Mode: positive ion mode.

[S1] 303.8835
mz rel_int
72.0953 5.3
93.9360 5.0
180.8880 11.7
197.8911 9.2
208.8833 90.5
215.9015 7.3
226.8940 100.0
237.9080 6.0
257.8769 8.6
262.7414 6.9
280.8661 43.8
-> Reads as inorganic or metal-containing ion. Confidence 0.80. Observed at 858 s.

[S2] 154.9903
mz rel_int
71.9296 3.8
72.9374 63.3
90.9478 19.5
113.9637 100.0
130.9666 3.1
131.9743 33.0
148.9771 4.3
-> Reads as inorganic or metal-containing ion. Confidence 0.80. Observed at 864 s.

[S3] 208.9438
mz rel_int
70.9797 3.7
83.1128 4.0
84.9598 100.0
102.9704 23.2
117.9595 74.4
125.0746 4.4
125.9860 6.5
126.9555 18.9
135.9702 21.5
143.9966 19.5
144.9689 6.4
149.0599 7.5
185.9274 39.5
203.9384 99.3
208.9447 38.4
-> Reads as inorganic or metal-containing ion. Confidence 0.80. Observed at 861 s.

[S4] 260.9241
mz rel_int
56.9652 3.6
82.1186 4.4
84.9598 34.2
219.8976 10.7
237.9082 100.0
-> Reads as inorganic or metal-containing ion. This scan alone may not settle the call. Confidence 0.78. Observed at 859 s.

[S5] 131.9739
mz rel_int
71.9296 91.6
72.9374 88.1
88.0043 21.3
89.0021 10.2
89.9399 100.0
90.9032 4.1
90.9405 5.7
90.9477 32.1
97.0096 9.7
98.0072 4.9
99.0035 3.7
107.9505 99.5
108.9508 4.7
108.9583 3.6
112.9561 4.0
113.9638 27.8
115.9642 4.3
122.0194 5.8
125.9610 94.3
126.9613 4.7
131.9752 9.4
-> Reads as inorganic or metal-containing ion. Confidence 0.80. Observed at 865 s.

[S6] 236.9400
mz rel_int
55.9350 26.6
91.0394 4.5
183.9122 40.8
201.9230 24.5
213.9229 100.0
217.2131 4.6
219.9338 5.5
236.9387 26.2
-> Reads as inorganic or metal-containing ion. Confidence 0.80. Observed at 861 s.

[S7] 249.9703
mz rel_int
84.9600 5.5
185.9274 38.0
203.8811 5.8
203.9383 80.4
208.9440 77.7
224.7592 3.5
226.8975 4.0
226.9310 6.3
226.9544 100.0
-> Reads as inorganic or metal-containing ion. Confidence 0.80. Observed at 858 s.

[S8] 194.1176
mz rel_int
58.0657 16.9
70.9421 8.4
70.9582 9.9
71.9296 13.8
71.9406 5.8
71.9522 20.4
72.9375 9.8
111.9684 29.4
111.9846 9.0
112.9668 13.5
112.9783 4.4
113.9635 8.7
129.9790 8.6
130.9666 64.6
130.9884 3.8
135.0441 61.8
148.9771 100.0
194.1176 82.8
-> Losses from the precursor: C3H9N to 135.0441. Assigned ions: 135.0441 C8H7O2+, 58.0657 C3H8N+. Ion C11H16NO2+, likely [M]+ of C11H16NO2; structure open. Some main peaks are unassigned, so the spectrum may be mixed. Observed at 862 s.

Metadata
MS platform: Q Exactive
Run type: blank
Method: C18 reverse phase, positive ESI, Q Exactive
Dataset: ABX 3D Mouse Plates 17-21
Tags: Antibiotics, mouse models
